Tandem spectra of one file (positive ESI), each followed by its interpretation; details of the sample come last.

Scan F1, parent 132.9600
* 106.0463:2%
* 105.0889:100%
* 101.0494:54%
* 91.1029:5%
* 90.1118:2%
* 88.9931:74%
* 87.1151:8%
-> Likely inorganic or metal-containing ion. A better scan would help confirm this. Confidence 0.78. Retention time: 658 s.

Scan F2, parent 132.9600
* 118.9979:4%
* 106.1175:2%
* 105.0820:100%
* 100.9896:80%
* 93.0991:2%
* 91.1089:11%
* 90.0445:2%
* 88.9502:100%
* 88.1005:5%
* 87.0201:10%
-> Likely inorganic or metal-containing ion. A better scan would help confirm this. Confidence 0.78. Retention time: 666 s.

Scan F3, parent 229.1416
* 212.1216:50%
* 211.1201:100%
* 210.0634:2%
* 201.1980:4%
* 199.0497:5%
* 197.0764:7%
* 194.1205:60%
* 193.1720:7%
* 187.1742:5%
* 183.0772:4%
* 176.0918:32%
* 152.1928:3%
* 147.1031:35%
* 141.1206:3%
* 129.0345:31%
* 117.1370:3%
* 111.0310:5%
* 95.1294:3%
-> Best ion formula, uncertain: C12H21O4+. A better scan would help confirm this. Much of the strong signal is not assigned to this ion. Retention time: 662 s.

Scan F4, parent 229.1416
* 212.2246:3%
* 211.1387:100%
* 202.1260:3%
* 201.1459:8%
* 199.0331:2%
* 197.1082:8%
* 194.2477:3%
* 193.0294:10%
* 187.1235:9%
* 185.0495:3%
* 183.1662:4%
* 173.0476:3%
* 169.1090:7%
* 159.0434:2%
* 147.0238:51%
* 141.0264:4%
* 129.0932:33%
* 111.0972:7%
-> Best ion formula, uncertain: C12H21O4+. A better scan would help confirm this. Much of the strong signal is not assigned to this ion. Retention time: 656 s.

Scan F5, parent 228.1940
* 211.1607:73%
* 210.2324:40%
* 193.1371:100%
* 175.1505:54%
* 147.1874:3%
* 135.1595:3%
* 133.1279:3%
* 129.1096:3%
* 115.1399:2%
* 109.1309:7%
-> Best ion formula, uncertain: C13H26NO2+. A better scan would help confirm this. Much of the strong signal is not assigned to this ion. Retention time: 664 s.

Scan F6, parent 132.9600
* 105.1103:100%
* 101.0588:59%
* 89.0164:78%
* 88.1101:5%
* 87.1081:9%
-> Likely inorganic or metal-containing ion. A better scan would help confirm this. Confidence 0.78. Retention time: 661 s.

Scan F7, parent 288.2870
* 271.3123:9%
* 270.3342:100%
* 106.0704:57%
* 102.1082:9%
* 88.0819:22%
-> Best ion formula, uncertain: C17H38NO2+. A better scan would help confirm this. Much of the strong signal is not assigned to this ion. Retention time: 664 s.

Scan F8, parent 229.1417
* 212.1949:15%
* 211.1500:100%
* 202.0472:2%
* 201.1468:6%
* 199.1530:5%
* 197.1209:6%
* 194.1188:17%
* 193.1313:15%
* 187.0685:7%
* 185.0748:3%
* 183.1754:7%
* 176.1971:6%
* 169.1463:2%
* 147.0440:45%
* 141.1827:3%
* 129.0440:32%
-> Best ion formula, uncertain: C12H21O4+. A better scan would help confirm this. Much of the strong signal is not assigned to this ion. Retention time: 660 s.

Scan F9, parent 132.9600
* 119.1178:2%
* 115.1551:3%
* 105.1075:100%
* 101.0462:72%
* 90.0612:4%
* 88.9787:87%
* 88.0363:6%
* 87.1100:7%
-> Likely inorganic or metal-containing ion. A better scan would help confirm this. Confidence 0.78. Retention time: 666 s.

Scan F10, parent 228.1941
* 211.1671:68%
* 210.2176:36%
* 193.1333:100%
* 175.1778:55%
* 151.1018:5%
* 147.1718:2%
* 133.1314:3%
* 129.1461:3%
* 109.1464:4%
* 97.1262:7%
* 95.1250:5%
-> Best ion formula, uncertain: C13H26NO2+. A better scan would help confirm this. Much of the strong signal is not assigned to this ion. Retention time: 666 s.

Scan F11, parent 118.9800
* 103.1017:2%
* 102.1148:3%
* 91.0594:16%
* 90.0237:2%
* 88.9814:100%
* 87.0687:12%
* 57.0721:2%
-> Likely inorganic or metal-containing ion. A better scan would help confirm this. Confidence 0.78. Retention time: 655 s.

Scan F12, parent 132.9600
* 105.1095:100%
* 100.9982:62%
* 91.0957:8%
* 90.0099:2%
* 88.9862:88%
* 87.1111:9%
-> Likely inorganic or metal-containing ion. A better scan would help confirm this. Confidence 0.78. Retention time: 665 s.

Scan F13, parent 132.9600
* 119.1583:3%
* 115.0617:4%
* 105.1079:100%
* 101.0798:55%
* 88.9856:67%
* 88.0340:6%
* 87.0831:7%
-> Likely inorganic or metal-containing ion. A better scan would help confirm this. Confidence 0.78. Retention time: 657 s.

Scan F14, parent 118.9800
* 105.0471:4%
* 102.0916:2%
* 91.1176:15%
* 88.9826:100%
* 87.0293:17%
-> Likely inorganic or metal-containing ion. A better scan would help confirm this. Confidence 0.78. Retention time: 657 s.

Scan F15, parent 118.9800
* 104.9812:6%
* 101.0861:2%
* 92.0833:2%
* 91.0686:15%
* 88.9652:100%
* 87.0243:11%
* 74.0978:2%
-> Likely inorganic or metal-containing ion. A better scan would help confirm this. Confidence 0.78. Retention time: 660 s.

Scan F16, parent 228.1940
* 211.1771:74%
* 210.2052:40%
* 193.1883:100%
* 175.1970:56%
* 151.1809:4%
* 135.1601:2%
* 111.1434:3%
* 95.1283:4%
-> Best ion formula, uncertain: C13H26NO2+. Much of the strong signal is not assigned to this ion. Retention time: 665 s.

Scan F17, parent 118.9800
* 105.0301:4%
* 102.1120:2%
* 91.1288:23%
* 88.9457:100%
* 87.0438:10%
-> Likely inorganic or metal-containing ion. A better scan would help confirm this. Confidence 0.78. Retention time: 656 s.

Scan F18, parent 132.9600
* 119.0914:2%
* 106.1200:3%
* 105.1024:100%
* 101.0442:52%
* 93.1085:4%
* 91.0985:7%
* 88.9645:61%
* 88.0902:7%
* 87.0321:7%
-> Likely inorganic or metal-containing ion. A better scan would help confirm this. Confidence 0.78. Retention time: 660 s.

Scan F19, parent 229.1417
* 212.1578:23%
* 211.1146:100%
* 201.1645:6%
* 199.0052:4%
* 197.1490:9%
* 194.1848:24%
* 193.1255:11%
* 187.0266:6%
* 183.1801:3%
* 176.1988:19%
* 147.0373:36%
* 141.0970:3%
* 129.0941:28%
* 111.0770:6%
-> Best ion formula, uncertain: C12H21O4+. A better scan would help confirm this. Much of the strong signal is not assigned to this ion. Retention time: 661 s.

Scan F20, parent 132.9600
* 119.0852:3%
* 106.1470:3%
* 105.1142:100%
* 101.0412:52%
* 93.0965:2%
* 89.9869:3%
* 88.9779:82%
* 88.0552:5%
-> Likely inorganic or metal-containing ion. A better scan would help confirm this. Confidence 0.78. Retention time: 659 s.

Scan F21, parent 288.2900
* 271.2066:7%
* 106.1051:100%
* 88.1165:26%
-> Best ion formula, uncertain: C17H38NO2+. Much of the strong signal is not assigned to this ion. Retention time: 660 s.

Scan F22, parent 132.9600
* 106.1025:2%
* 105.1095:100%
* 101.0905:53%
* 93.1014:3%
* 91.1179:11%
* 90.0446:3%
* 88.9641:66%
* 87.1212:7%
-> Likely inorganic or metal-containing ion. A better scan would help confirm this. Confidence 0.78. Retention time: 662 s.

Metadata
Organism: Homo sapiens
MS platform: LTQ Orbitrap Velos (Thermo Scientific)
Run details: material: maternal plasma
Study: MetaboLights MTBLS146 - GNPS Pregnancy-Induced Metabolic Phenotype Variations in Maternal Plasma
Keywords: Homo sapiens
